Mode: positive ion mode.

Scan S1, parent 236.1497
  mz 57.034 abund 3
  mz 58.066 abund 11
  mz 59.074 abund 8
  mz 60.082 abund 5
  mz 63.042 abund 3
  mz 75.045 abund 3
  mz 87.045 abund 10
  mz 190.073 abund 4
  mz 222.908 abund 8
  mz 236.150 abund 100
[M+H]+ of C10H21NO5, probably C[N+](C)(C)C(CCOCC(O)CO)C(=O)[O-]. Class: Carboxylic acids and derivatives. Confidence 0.72. tR 89 s.
Possible structures for C10H21NO5 [M+H]+ (probability): 0.72 C[N+](C)(C)C(CCOCC(O)CO)C(=O)[O-] | 0.28 not listed
Annotated peaks: 57.034 C3H5O+ loss of C7H17NO4 | 58.066 C3H8N+ loss of C7H14O5 | 60.082 C3H10N+ protonated trimethylamine | 75.045 C3H7O2+ loss of C7H15NO3 | 87.045 C4H7O2+ loss of C6H15NO3 | 236.150 precursor

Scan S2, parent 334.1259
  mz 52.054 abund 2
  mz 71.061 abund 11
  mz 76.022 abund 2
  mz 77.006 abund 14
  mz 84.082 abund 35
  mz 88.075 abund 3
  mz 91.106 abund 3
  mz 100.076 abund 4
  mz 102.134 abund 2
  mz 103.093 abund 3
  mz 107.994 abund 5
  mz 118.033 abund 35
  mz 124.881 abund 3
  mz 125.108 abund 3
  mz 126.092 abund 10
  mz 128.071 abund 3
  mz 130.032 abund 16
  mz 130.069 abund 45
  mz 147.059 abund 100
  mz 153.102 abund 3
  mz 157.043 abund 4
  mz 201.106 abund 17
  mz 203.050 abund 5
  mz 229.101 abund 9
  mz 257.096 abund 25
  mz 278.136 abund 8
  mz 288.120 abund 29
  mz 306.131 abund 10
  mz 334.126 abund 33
Best ion formula, uncertain: C13H24N3O3S2+. Confidence 0.73. tR 77 s.
Annotated peaks: 71.061 C3H7N2+ | 77.006 C2H5OS+ | 84.082 C5H10N+ | 107.994 C2H6NS2+ | 118.033 C4H8NOS+ | 126.092 C7H12NO+ | 130.032 C5H8NOS+ | 130.069 C6H12NS+ | 147.059 C5H11N2OS+ loss of C8H13NO2S | 201.106 C9H17N2OS+ loss of C4H7NO2S | 203.050 C7H11N2O3S+ loss of C6H13NS | 229.101 C10H17N2O2S+ loss of C3H7NOS | 257.096 C11H17N2O3S+ loss of C2H7NS | 278.136 C11H24N3OS2+ loss of C2O2 | 288.120 C12H22N3OS2+ loss of CH2O2 | 306.131 C12H24N3O2S2+ loss of CO | 334.126 precursor

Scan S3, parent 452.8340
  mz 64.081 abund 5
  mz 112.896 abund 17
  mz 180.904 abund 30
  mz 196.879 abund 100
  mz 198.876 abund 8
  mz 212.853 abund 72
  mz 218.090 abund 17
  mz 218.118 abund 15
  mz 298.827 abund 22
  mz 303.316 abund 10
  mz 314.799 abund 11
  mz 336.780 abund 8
Reads as inorganic or metal-containing ion. Confidence 0.65. tR 58 s.

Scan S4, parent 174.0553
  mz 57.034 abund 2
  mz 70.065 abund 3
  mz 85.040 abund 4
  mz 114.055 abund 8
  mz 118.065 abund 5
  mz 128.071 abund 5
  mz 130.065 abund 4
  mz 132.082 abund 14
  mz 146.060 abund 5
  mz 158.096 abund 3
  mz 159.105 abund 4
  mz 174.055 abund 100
Likely formula C10H7NO2 ([M+H]+, ion C10H8NO2+). tR 79 s.

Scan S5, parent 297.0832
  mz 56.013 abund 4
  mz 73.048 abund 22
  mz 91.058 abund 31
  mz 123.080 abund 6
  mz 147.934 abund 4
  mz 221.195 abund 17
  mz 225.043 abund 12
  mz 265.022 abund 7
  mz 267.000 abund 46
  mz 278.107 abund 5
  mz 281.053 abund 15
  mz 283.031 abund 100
Probably not a sample metabolite as such: iron adduct ion, FeC10H25O4S+. Confidence 0.68. tR 81 s.

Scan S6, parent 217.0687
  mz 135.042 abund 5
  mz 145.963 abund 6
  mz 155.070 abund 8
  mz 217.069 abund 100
Best ion formula, uncertain: C7H14NaO6+. tR 60 s.

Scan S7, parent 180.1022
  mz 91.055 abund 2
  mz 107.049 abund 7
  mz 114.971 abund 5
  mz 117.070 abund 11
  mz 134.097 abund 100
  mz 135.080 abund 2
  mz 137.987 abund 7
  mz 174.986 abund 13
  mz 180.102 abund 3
Tentatively N-Methylphenylalanine, CNC(Cc1ccccc1)C(=O)O (C10H13NO2, [M+H]+). Confidence 0.56. tR 122 s.
Possible structures for C10H13NO2 [M+H]+ (probability): 0.56 N-Methylphenylalanine, CNC(Cc1ccccc1)C(=O)O | 0.44 not listed
Annotated peaks: 107.049 C7H7O+ loss of C3H7NO | 117.070 C9H9+ loss of CH5NO2 | 134.097 C9H12N+ loss of CH2O2 | 180.102 precursor

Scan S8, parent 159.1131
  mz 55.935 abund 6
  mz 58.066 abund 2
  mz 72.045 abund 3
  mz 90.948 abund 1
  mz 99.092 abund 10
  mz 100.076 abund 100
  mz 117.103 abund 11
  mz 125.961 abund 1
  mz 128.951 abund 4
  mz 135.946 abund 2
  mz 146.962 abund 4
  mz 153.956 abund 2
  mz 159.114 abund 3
[M+H]+ of C7H14N2O2, probably N-(3-acetamidopropyl)acetamide, CC(=O)NCCCNC(C)=O. Class: Carboxylic acids and derivatives. Confidence 0.72. tR 77 s.
Possible structures for C7H14N2O2 [M+H]+ (probability): 0.72 N-(3-acetamidopropyl)acetamide, CC(=O)NCCCNC(C)=O | 0.28 not listed
Annotated peaks: 99.092 C5H11N2+ loss of C2H4O2 | 100.076 C5H10NO+ (piece *CCCNC(C)=O) | 117.103 C5H13N2O+ loss of C2H2O | 159.114 precursor

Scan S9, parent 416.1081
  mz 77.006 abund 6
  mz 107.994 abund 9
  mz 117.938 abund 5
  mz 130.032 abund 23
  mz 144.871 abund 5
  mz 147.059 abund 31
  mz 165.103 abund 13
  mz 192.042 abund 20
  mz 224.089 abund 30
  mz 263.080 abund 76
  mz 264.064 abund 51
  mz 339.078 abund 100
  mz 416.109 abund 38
Small ions: 165.103 C9H13N2O+. Candidate ion formulas, none certain: C18H23N3NaO3S2+ (88% of fragment height). tR 109 s.

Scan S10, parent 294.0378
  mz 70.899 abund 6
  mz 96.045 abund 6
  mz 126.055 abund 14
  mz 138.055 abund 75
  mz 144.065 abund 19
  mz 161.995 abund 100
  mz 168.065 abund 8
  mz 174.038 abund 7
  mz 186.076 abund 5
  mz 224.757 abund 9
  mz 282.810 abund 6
Precursor loses C5H8O4 to 161.995. Candidate ion formulas, none certain: C9H13NO8P+ (70% of fragment height); C11H13KNO6+ (70% of fragment height). Top candidate: [M+H]+ of C9H12NO8P. Assuming C9H13NO8P+: peaks explained: 186.076 C8H12NO4+, 168.065 C8H10NO3+, 161.995 C4H5NO4P+, 144.065 C6H10NO3+, 138.055 C7H8NO2+, 126.055 C6H8NO2+, 96.045 C5H6NO+. tR 69 s.

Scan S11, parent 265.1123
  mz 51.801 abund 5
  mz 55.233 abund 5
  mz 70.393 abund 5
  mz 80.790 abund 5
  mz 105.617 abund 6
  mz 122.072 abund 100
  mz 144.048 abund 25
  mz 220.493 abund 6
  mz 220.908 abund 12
Composition C12H17N4OS+; not identified further. Class: Diazines. Confidence 0.99. tR 64 s.
Annotated peaks: 122.072 C6H8N3+ loss of C6H9NOS | 144.048 C6H10NOS+ loss of C6H7N3

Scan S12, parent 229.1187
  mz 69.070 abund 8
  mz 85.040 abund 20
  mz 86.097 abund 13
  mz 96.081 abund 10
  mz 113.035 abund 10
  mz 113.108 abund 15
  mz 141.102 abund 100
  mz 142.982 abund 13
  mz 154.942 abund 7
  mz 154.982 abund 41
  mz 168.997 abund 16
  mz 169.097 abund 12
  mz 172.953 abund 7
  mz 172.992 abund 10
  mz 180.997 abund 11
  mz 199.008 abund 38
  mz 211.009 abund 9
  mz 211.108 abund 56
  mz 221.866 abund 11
Best ion formula, uncertain: C10H17N2O4+. Confidence 0.84. tR 183 s.
Possible structures for C10H16N2O4 [M+H]+ (probability): 0.13 CC(C)CC1NC(=O)C(CC(=O)O)NC1=O | 0.87 not listed
Annotated peaks: 69.070 C5H9+ loss of C5H8N2O4 | 85.040 C3H5N2O+ loss of C7H12O3 | 86.097 C5H12N+ loss of C5H5NO4 | 96.081 C6H10N+ loss of C4H7NO4 | 113.035 C4H5N2O2+ loss of C6H12O2 | 113.108 C6H13N2+ loss of C4H4O4 | 141.102 C7H13N2O+ loss of C3H4O3 | 169.097 C8H13N2O2+ loss of C2H4O2 | 211.108 C10H15N2O3+ loss of H2O

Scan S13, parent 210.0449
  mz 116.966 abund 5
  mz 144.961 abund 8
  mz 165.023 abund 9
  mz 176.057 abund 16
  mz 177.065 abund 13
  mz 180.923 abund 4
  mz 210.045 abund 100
Precursor loses H2S to 176.057, CH3NO to 165.023. tR 187 s.

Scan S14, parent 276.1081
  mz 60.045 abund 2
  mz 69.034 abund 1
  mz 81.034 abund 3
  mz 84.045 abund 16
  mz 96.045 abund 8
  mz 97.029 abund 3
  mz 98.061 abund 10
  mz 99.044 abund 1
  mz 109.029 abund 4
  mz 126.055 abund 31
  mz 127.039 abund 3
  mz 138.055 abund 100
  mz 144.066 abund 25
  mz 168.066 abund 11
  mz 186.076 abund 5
[M+H-H2O]+ of C11H19NO8, probably N-Acetylmuramic Acid, CC(=O)NC1C(O)OC(CO)C(O)C1OC(C)C(=O)O. Class: Organooxygen compounds. Confidence 0.77. tR 71 s.
Possible structures (probability): 0.77 N-Acetylmuramic Acid, CC(=O)NC1C(O)OC(CO)C(O)C1OC(C)C(=O)O as [M+H-H2O]+ | 0.13 CC(O)=NC1C2OCC(O2)C(O)C1OC(C)C(=O)O as [M+H]+ | 0.10 not listed
Annotated peaks: 84.045 C4H6NO+ loss of C7H12O6 | 96.045 C5H6NO+ loss of C6H12O6 | 98.061 C5H8NO+ loss of C6H10O6 | 109.029 C6H5O2+ loss of C5H13NO5 | 126.055 C6H8NO2+ loss of C5H10O5 | 138.055 C7H8NO2+ loss of C4H10O5 | 144.066 C6H10NO3+ loss of C5H8O4 | 168.066 C8H10NO3+ loss of C3H8O4 | 186.076 C8H12NO4+ loss of C3H6O3

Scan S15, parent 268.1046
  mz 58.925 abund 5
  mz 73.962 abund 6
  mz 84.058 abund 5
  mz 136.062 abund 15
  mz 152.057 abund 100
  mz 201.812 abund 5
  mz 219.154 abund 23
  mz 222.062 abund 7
Likely formula C10H13N5O4 ([M+H]+, ion C10H14N5O4+). Confidence 0.79. tR 79 s.
Possible structures for C10H13N5O4 [M+H]+ (probability): 0.11 Nc1nc(=O)c2ncn(C3OC(CO)CC3O)c2[nH]1 | 0.07 8-Oxo-2-deoxyadenosine, Nc1ncnc2c1[nH]c(=O)n2C1CC(O)C(CO)O1 | 0.06 2'-Deoxyguanosine, N=c1nc(O)c2ncn(C3CC(O)C(CO)O3)c2[nH]1 | 0.03 5-[6-(hydroxyamino)purin-9-yl]-2-(hydroxymethyl)oxolan-3-ol, OCC1OC(n2cnc3c(NO)ncnc32)CC1O | 0.73 not listed
Annotated peaks: 136.062 C5H6N5+ loss of C5H8O4 | 152.057 C5H6N5O+ loss of C5H8O3 | 222.062 C8H8N5O3+ loss of C2H6O

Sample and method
Sample origin: Escherichia coli
Acquired on: Q Exactive HF
Preparation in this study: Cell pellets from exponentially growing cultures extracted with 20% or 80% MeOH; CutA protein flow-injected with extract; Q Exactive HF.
Extract: 80% methanol
Genotype: wild type
Treatment: CutA protein flow injection
Data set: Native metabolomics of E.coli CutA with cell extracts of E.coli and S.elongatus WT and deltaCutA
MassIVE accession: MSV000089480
